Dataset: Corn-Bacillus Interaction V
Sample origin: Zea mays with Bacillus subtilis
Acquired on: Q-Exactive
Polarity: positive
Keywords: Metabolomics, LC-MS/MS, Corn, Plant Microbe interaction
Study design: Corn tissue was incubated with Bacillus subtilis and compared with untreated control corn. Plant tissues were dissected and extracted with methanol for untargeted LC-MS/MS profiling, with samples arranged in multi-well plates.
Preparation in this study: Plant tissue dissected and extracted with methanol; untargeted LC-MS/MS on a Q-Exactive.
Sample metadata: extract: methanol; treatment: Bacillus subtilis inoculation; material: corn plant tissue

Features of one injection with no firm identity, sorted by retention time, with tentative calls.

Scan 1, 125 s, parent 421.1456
(85.029,2)
(125.060,1)
(137.047,6)
(153.054,6) "C8H9O3+"
(164.034,2)
(168.065,2)
(179.058,2)
(181.037,14) "C8H7NO4+•"
(196.060,67) "C9H10NO4+"
(197.064,8)
(224.055,100) "C10H10NO5+"
(225.059,15)
(242.066,16) "C10H12NO6+"
(243.069,3)
Interpretation: Likely COc1ccc2c(c1OC)OC(OC1OC(CO)C(O)C(O)C1O)C(=O)N2O or a close isomer (C16H21NO11, [M+NH4]+). Likely class: Organooxygen compounds. Confidence 0.72.
Candidates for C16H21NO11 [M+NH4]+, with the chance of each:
- COc1ccc2c(c1OC)OC(OC1OC(CO)C(O)C(O)C1O)C(=O)N2O, p=72%
- none of these, p=28%

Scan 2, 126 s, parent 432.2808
(87.044,5) "C4H7O2+"
(89.060,100) "C4H9O2+ (piece *CCOCCO)"
(90.063,5)
(131.072,3)
(133.066,2)
(133.086,67) "C6H13O3+ (piece *CCOCCOCCO)"
(134.091,5)
(166.052,4)
(177.112,19) "C8H17O4+ (piece *CCOCCOCCOCCO)"
(178.118,3)
(221.142,3)
(283.180,3)
(415.254,18) "C18H39O10+"
(416.260,4)
Interpretation: [M+NH4]+ of C18H38O10, probably Nonaethylene glycol, OCCOCCOCCOCCOCCOCCOCCOCCOCCO. Likely class: Organooxygen compounds. Confidence 0.87.
Candidates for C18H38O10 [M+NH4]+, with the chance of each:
- Nonaethylene glycol, OCCOCCOCCOCCOCCOCCOCCOCCOCCO, p=87%
- none of these, p=13%

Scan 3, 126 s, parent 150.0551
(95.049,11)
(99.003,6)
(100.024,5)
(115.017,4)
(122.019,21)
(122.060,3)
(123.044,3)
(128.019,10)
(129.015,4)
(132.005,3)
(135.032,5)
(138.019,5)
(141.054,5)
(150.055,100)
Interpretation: Best ion formula, uncertain: C8H8NO2+.

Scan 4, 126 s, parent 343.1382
(105.070,9) "C8H9+"
(121.065,14) "C8H9O+"
(123.117,3)
(143.096,6)
(144.044,11)
(145.050,5)
(147.080,26) "C10H11O+"
(165.091,100) "C10H13O2+"
(166.094,6)
(167.035,3)
(181.083,19)
(202.107,10)
(243.147,8)
(343.138,9) "C16H23O8+ precursor"
Interpretation: Best ion formula, uncertain: C16H23O8+. Another ion of the same compound would help confirm this. Confidence 0.63.

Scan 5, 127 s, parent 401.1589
(107.049,20) "C7H7O+"
(167.070,100) "C9H11O3+"
(177.055,27) "C10H9O3+"
(205.089,16)
(217.086,16) "C13H13O3+"
(239.125,16)
(291.101,16) "C19H15O3+"
(315.086,25) "C17H15O6+"
(330.110,33) "C18H18O6+•"
(331.115,17)
(343.120,20)
(351.123,22) "C21H19O5+"
(383.148,56) "C22H23O6+"
(384.152,25)
Interpretation: Composition C22H25O7+; not identified further. Confidence 1.00.
Candidates, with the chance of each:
- syringaresinol, COc1cc(C2OCC3C(c4cc(OC)c(O)c(OC)c4)OCC23)cc(OC)c1O as [M+H-H2O]+, p=28%
- COc1cc(-c2oc(-c3cc(OC)c(O)c(OC)c3)c(C)c2C)cc(OC)c1O as [M+H]+, p=4%
- none of these, p=68%

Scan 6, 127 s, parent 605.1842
(84.960,8)
(226.039,9)
(248.057,8)
(254.033,52)
(270.028,28)
(272.044,44)
(280.013,10)
(288.039,10)
(294.027,32)
(312.038,25)
(349.125,26) "C16H22NaO7+"
(443.131,100) "C21H24NaO9+"
(444.135,28)
(605.186,22) "C27H34NaO14+ precursor"
Interpretation: C27H34NaO14+; most likely C27H34O14 as [M+Na]+. No structure assigned. Confidence 0.80.

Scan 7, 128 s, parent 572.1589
(113.021,30) "C3H6NaO3+"
(141.052,27) "C5H10NaO3+"
(169.047,36) "C6H10NaO4+"
(185.042,42) "C6H10NaO5+"
(201.037,74) "C6H10NaO6+"
(202.044,25)
(203.053,26) "C6H12NaO6+"
(259.079,30) "C9H16NaO7+"
(331.100,35) "C12H20NaO9+"
(347.095,100) "C12H20NaO10+"
(348.100,25)
(393.100,26) "C13H22NaO12+"
(541.140,85) "C21H28NNaO14+•"
(542.143,28)
Interpretation: Best ion formula, uncertain: C22H31NNaO15+. Confidence 0.64.

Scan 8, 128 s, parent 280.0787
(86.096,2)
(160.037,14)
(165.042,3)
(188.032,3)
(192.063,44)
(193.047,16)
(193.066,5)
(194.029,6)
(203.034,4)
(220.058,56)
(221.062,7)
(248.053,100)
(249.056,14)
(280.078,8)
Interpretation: Ranked ion formulas (unconfirmed): C9H18N3O3S2+ (68% of fragment height). Losses from the precursor: CH4O to 248.053, C2H4O2 to 220.058.

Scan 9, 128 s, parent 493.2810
(98.096,11) "C6H12N+"
(100.076,7) "C5H10NO+"
(112.112,7) "C7H14N+"
(119.049,12) "C8H7O+"
(120.057,8) "C8H8O+•"
(155.118,25) "C8H15N2O+"
(214.191,6) "C11H24N3O+"
(229.202,13) "C11H25N4O+"
(251.070,17) "C16H11O3+"
(265.086,41) "C17H13O3+"
(266.089,9)
(322.143,6) "C20H20NO3+"
(464.254,9) "C27H34N3O4+"
(493.281,100) "C28H37N4O4+ precursor"
Interpretation: [M+H]+ of C28H36N4O4; a weak lead is O=C1C2c3cc(ccc3OC2c2ccc(O)cc2)C2CC(O)=NCCCN1CCCCNCCCN2 or something close to it. Likely class: 2-arylbenzofuran flavonoids. Confidence 0.52.
Candidates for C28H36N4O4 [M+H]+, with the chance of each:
- O=C1C2c3cc(ccc3OC2c2ccc(O)cc2)C2CC(O)=NCCCN1CCCCNCCCN2, p=35%
- O=C1CC2NCCCNCCCCN(CCCN1)C(=O)C=Cc1ccc(O)c(c1)Oc1ccc2cc1, p=12%
- O=C1CC2NCCCNCCCCN(CCCN1)C(=O)C1c3c(cccc32)OC1c1ccc(O)cc1, p=11%
- O=C1CC2NCCCCNCCCN(CCCN1)C(=O)C1c3cc2ccc3OC1c1ccc(O)cc1, p=6%
- none of these, p=36%

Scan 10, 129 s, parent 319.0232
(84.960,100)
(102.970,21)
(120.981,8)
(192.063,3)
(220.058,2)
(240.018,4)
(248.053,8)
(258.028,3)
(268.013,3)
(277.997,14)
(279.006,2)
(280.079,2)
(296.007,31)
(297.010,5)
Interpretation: Likely calcium adduct ion: CaC12H11N2O6+. Confidence 0.58.

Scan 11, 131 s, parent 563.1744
(125.831,1)
(205.050,5) "C11H9O4+"
(234.206,1)
(250.085,6) "C13H14O5+•"
(251.092,6) "C13H15O5+"
(256.068,1)
(307.114,13) "C14H20NaO6+"
(308.120,2)
(335.076,2) "C16H15O8+"
(340.195,1)
(366.223,1)
(563.174,100) "C25H32NaO13+ precursor"
Interpretation: Best ion formula, uncertain: C25H32NaO13+. Confidence 0.51.

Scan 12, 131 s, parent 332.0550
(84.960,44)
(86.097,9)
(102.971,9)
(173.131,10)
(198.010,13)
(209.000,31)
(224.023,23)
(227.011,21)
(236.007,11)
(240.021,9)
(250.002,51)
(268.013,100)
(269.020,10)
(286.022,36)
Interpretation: Reads as metal adduct ion. Confidence 0.58.

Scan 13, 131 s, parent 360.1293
(81.034,16) "C5H5O+"
(85.029,84) "C4H5O2+"
(87.008,19) "C3H3O3+"
(97.028,54) "C5H5O2+"
(99.044,18) "C5H7O2+"
(105.018,36) "C3H5O4+"
(108.044,10)
(109.028,34) "C6H5O2+"
(126.055,6)
(127.039,100) "C6H7O3+"
(128.042,8)
(145.050,49) "C6H9O4+"
(159.029,35) "C6H7O5+"
(231.050,17) "C9H11O7+"
Interpretation: Likely O=C(O)CC(=O)OCC1OC(Oc2ccccc2)C(O)C(O)C1O or a close isomer (C15H18O9, [M+NH4]+). Confidence 0.72.
Candidates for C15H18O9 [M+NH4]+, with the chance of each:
- O=C(O)CC(=O)OCC1OC(Oc2ccccc2)C(O)C(O)C1O, p=72%
- none of these, p=28%

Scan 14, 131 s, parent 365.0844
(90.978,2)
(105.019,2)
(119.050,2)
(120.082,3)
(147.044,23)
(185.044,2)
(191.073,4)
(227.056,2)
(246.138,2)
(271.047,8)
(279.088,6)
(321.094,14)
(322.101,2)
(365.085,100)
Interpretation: Losses from the precursor: CO2 to 321.094. By mass alone: 105.019 C3H5O4+.

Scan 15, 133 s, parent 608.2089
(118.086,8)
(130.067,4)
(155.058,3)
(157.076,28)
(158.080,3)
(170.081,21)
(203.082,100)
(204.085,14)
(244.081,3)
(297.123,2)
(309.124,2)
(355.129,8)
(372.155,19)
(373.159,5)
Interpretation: By mass alone: 157.076 C10H9N2+, 118.086 C5H12NO2+.
